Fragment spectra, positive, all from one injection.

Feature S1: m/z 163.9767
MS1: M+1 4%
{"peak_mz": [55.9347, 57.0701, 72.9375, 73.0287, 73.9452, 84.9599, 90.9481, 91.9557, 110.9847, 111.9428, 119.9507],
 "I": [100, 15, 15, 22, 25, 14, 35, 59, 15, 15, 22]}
Reads as inorganic or metal-containing ion. RT 14.0 min. CE 35.

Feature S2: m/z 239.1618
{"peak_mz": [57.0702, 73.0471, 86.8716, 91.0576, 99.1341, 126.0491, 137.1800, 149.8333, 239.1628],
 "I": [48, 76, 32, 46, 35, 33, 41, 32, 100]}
Reads as siloxane background ion. This scan alone may not settle the call. The spectrum may be mixed. RT 14.0 min. CE 35.

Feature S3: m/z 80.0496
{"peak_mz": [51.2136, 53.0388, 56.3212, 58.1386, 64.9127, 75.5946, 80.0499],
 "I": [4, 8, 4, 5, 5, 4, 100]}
The ion is C5H6N+. RT 14.0 min. CE 35.

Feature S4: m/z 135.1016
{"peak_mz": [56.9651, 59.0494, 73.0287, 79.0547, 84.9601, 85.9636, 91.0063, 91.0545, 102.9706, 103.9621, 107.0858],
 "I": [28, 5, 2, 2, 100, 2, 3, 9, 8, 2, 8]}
Tentative composition C6H15O3+. Much of the strong signal is not assigned to this ion. The spectrum may be mixed. RT 14.0 min. CE 35.

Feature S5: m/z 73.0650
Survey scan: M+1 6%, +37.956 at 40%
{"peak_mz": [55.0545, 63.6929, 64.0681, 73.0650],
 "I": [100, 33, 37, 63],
 "ann": ["C4H7+ (loss of H2O)", "", "", "C4H9O+ (precursor)"]}
The ion is C4H9O+. RT 14.0 min. CE 35.
Ranked candidates for C4H8O [M+H]+: 14% 2-methylpropanal, CC(C)C=O | 7% Butanone, CCC(C)=O | 3% Butanal, CCCC=O | 76% not listed

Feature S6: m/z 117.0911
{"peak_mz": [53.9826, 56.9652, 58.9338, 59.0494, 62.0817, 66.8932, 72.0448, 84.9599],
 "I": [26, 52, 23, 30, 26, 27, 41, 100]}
Ion C6H13O2+, likely [M+H]+ of C6H12O2; structure open. Much of the strong signal is not assigned to this ion. The spectrum may be mixed. RT 14.0 min. CE 35.

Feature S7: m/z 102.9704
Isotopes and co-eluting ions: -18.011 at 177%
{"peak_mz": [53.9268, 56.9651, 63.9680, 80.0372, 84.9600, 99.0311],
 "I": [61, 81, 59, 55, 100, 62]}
Reads as inorganic or metal-containing ion. RT 14.0 min. CE 35.

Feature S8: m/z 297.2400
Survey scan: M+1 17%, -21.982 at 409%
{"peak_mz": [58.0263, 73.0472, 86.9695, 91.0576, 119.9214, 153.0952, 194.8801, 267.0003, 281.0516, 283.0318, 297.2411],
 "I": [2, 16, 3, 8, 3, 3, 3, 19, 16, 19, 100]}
The ion is C16H34NaO3+. Another ion of the same compound would help confirm this. RT 14.0 min. CE 35.

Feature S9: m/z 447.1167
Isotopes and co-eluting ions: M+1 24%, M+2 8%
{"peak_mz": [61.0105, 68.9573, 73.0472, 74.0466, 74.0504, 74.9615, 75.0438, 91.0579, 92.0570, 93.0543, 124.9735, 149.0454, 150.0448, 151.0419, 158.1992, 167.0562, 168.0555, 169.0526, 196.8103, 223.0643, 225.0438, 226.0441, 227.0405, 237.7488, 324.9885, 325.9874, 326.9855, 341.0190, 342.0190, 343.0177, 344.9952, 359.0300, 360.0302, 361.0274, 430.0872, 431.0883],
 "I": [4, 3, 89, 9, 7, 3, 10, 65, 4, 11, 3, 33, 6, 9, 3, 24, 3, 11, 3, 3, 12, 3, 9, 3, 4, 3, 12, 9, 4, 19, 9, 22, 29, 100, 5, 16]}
Fragments with one fitting formula: 149.0454 C5H9O5+, 75.0438 C3H7O2+. RT 14.0 min. CE 35.

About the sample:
Sample origin: Vibrio cholerae
Instrument: Thermo Fusion Orbitrap
This injection: material: bacterial cells; strain: N16961 background; method: rp pos; factor: mutanat; sample source: Bacterial origin
Title: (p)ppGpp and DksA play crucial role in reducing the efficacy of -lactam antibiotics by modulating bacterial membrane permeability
